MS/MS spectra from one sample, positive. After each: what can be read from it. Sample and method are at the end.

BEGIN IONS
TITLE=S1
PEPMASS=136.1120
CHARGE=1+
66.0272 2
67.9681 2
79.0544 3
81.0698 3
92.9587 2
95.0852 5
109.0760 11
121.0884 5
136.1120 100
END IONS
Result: Ion formula C9H14N+; adduct and structure open. Eluted at 384 s.

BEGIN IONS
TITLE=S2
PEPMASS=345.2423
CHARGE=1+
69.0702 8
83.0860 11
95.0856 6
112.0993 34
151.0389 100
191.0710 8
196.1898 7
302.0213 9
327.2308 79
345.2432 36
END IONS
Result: Tentatively anacardic acid diene, CCCC=CCC=CCCCCCCCc1cccc(O)c1C(=O)O or a related isomer (C22H32O3, [M+H]+). Eluted at 383 s.
Peaks: m/z 69.0702 C5H9+; m/z 83.0860 C6H11+; m/z 95.0856 C7H11+; m/z 151.0389 C8H7O3+; m/z 191.0710 C11H11O3+; m/z 327.2308 C22H31O2+; m/z 345.2432 precursor
Chance of each structure: anacardic acid diene, CCCC=CCC=CCCCCCCCc1cccc(O)c1C(=O)O as [M+H]+: 0.47; 6-((Z)-14-hydroxypentadec-8-en-1-yl)salicylic acid, CC(O)CCCCC=CCCCCCCCc1cccc(O)c1C(=O)O as [M+H-H2O]+: 0.05; 2-hydroxy-6-[(E)-7-hydroxypentadec-8-enyl]benzoic acid, CCCCCCC=CC(O)CCCCCCc1cccc(O)c1C(=O)O as [M+H-H2O]+: 0.03; something else: 0.45

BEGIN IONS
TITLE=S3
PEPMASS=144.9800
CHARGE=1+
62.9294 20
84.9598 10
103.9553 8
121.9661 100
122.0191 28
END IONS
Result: Likely inorganic or metal-containing ion. Eluted at 380 s.

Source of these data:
Sample origin: Homo sapiens
Mass spectrometer: Q Exactive
Study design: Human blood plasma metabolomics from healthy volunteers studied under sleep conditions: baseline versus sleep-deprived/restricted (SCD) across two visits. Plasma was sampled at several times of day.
Extract: methanol-water (4:1)
Clinical group: sleep deprivation
Material: blood plasma
Method: C18 positive mode Q Exactive
Sampling clock time: 11:15
Time: Visit2
Project: ONR Primary - Human-Plasma
Keywords: GNPS, metabolomics, sleep, humans
